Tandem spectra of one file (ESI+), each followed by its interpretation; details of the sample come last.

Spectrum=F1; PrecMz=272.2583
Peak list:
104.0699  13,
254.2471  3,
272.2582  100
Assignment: [M+H]+ of C16H33NO2; probably 2-(Dodecyldimethylammonio)acetate, CCCCCCCCCCCC[N+](C)(C)CC(=O)[O-] or a near isomer. Likely class: Carboxylic acids and derivatives. Observed at 6.4 min.
Peak assignments: 272.2582 precursor | 254.2471 C16H32NO+ (loss of H2O) | 104.0699 C4H10NO2+
Ranked candidates for C16H33NO2 [M+H]+: 2-(Dodecyldimethylammonio)acetate, CCCCCCCCCCCC[N+](C)(C)CC(=O)[O-] (77%) | none of these (23%)

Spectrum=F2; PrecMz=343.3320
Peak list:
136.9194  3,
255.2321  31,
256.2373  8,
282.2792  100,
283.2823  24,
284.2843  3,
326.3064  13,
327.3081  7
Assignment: Likely formula C20H42N2O2 ([M+H]+, ion C20H43N2O2+). Observed at 7.3 min.
Peak assignments: 326.3064 C20H40NO2+ (loss of NH3) | 282.2792 C18H36NO+ (loss of C2H7NO) | 255.2321 C16H31O2+ (loss of C4H12N2)
Ranked candidates for C20H42N2O2 [M+H]+: N-[2-(2-hydroxyethylamino)ethyl]hexadecanamide, CCCCCCCCCCCCCCCC(=O)NCCNCCO (30%) | CCCCCCCCCCCCCCCC(=O)N(CCN)CCO (in silico) (9%) | none of these (61%)

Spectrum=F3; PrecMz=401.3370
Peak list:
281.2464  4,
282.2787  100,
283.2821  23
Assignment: Tentatively CCCCCCCCCCCCCCCC(=O)NCCN(CCO)CC(=O)O or a related isomer (C22H44N2O4, [M+H]+). Likely class: Carboxylic acids and derivatives. Observed at 7.5 min.
Peak assignments: 282.2787 C18H36NO+
Ranked candidates for C22H44N2O4 [M+H]+: CCCCCCCCCCCCCCCC(=O)NCCN(CCO)CC(=O)O (63%) | none of these (37%)

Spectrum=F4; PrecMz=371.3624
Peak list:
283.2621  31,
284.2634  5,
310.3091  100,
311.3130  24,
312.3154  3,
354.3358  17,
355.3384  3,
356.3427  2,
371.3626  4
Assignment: Likely formula C22H46N2O2 ([M+H]+, ion C22H47N2O2+). Observed at 8.0 min.
Peak assignments: 371.3626 precursor | 354.3358 C22H44NO2+ (loss of NH3) | 310.3091 C20H40NO+ (loss of C2H7NO) | 283.2621 C18H35O2+ (loss of C4H12N2)
Ranked candidates for C22H46N2O2 [M+H]+: N-[2-(2-hydroxyethylamino)ethyl]octadecanamide, CCCCCCCCCCCCCCCCCC(=O)NCCNCCO (30%) | N-(2-aminoethyl)-N-(2-hydroxyethyl)octadecanamide, CCCCCCCCCCCCCCCCCC(=O)N(CCN)CCO (3%) | none of these (67%)

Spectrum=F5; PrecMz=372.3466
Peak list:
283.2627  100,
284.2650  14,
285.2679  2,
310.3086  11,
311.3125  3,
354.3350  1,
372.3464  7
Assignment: Likely formula C22H45NO3 ([M+H]+, ion C22H46NO3+). Observed at 8.0 min.
Peak assignments: 372.3464 precursor | 310.3086 C20H40NO+ (loss of C2H6O2) | 283.2627 C18H35O2+ (loss of C4H11NO)
Ranked candidates for C22H46NO3 [M]+: 2-hexadecanoyloxyethyl-(2-hydroxyethyl)-dimethylazanium, CCCCCCCCCCCCCCCC(=O)OCC[N+](C)(C)CCO (11%) | none of these (89%)

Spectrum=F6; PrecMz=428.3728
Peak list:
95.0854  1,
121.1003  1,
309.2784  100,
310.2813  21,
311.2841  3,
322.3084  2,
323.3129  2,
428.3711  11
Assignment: Tentatively CCCCCCCCC=CCCCCCCCC(=O)OCC[N+](C)(CCO)CCO or a related isomer (C25H50NO4, [M]+). Observed at 8.0 min.
Peak assignments: 428.3711 precursor | 309.2784 C20H37O2+
Ranked candidates for C25H50NO4 [M]+: CCCCCCCCC=CCCCCCCCC(=O)OCC[N+](C)(CCO)CCO (59%) | none of these (41%)

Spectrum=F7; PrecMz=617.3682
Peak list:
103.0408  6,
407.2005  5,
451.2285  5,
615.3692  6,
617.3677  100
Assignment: Tentative composition C33H54NaO9+. This ion alone may not settle the call. Observed at 8.2 min.

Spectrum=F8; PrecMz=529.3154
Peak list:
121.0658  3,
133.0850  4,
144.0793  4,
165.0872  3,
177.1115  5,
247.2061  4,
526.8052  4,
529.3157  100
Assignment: Tentative composition C29H46NaO7+. This ion alone may not settle the call. Observed at 8.2 min.
Peak assignments: 529.3157 precursor | 247.2061 C17H27O+ | 165.0872 C8H14NaO2+ | 121.0658 C8H9O+

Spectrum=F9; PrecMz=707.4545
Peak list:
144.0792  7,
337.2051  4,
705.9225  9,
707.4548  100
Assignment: Tentative composition C34H68NaO13+. This scan alone may not settle the call. Observed at 8.2 min.

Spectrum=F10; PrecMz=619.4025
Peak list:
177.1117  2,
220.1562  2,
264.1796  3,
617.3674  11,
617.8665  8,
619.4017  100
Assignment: Tentative composition C30H60NaO11+. This ion alone may not settle the call. Observed at 8.2 min.

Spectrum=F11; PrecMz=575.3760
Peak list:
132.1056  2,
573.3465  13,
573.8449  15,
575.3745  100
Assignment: Tentative composition C28H56NaO10+. This scan alone may not settle the call. Observed at 8.3 min.

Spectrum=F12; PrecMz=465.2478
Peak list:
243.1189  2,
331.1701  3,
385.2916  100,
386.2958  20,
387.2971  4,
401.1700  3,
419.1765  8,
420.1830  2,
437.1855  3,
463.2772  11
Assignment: Tentatively CCCCCCCCCCCCOCCOCCOCCOCCOS(=O)(=O)O or a related isomer (C20H42O8S, [M+Na]+). Observed at 8.3 min.
Peak assignments: 385.2916 C20H42NaO5+ (loss of SO3)
Ranked candidates for C20H42O8S [M+Na]+: CCCCCCCCCCCCOCCOCCOCCOCCOS(=O)(=O)O (65%) | none of these (35%)

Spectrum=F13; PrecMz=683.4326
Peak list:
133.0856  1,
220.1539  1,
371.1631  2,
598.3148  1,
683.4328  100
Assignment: [M+H]+ of C37H62O11, probably Dereplicator Identification - 26-deoxylaidlomycin, CCC(=O)OC(C(C)C(=O)O)C(C)C1OC2(CCC(C)(C3CCC(C)(C4OC(C5OC(C)(O)C(C)CC5C)CC4C)O3)O2)CC(O)C1C. This scan alone may not settle the call. Observed at 8.4 min.
Peak assignments: 683.4328 precursor | 371.1631 C25H23O3+
Ranked candidates for C37H62O11 [M+H]+: Dereplicator Identification - 26-deoxylaidlomycin, CCC(=O)OC(C(C)C(=O)O)C(C)C1OC2(CCC(C)(C3CCC(C)(C4OC(C5OC(C)(O)C(C)CC5C)CC4C)O3)O2)CC(O)C1C (74%) | none of these (26%)

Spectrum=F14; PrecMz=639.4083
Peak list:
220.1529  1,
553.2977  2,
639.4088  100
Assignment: [M+Na]+ of C33H60O10; best candidate, uncertain: Nonoxynol-9, CCCCCCCCCc1ccc(OCCOCCOCCOCCOCCOCCOCCOCCOCCO)cc1. This scan alone may not settle the call. Observed at 8.4 min.
Peak assignments: 639.4088 precursor | 553.2977 C27H46NaO10+ (loss of C6H14)
Ranked candidates for C33H60O10 [M+Na]+: Nonoxynol-9, CCCCCCCCCc1ccc(OCCOCCOCCOCCOCCOCCOCCOCCOCCO)cc1 (55%) | CCCCCCCCCc1ccccc1OCCOCCOCCOCCOCCOCCOCCOCCOCCO (3%) | none of these (42%)

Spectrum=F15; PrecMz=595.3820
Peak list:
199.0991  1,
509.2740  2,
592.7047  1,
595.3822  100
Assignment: Tentative composition C33H55O9+. This scan alone may not settle the call. Observed at 8.4 min.

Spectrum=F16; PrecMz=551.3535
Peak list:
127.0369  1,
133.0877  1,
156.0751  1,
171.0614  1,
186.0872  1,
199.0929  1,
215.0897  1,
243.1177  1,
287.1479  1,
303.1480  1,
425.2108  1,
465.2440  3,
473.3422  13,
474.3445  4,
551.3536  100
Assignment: Tentative composition C29H52NaO8+. Observed at 8.4 min.

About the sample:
Source given for the study: Homo sapiens
MS platform: maXis
Preparation in this study: Dust extracts analysed by reversed-phase LC on a Bruker maXis QTOF, positive mode data-dependent MS/MS, m/z 50-2000, 16 min gradient.
This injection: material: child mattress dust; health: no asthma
Project: Mattress Dust
